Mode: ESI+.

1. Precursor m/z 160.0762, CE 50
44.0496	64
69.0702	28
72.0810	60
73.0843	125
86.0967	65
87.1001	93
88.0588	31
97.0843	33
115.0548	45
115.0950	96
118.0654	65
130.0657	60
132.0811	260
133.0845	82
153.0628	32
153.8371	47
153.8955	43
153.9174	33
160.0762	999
C10H10NO+; most likely C10H9NO as [M+H]+. No structure assigned.

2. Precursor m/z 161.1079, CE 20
48.0473	17
90.8798	17
134.0968	534	C9H12N+ (HCN lost)
144.0811	30	C10H10N+ (NH3 lost)
153.8339	21
153.8544	19
161.1077	999	C10H13N2+ (precursor)
C10H13N2+; most likely C10H12N2 as [M+H]+. No structure assigned.

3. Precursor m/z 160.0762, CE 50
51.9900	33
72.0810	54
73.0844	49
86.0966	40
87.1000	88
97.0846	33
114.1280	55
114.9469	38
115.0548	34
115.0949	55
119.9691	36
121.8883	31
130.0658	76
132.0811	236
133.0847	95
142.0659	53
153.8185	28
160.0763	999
Tentative composition C10H10NO+.

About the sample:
Source: Bacteroides uniformis
Acquired on: Thermo Orbitrap Exploris 480
Medium: tryptic soy broth
Material: culture supernatant
Strain: strain G6
Sample: condition: MECFS; sample source: Human gut bacteria; chromatography: Reversed phase; CORTECS UPLC T3 (50 x 2.1mm, 1.6um)
Project: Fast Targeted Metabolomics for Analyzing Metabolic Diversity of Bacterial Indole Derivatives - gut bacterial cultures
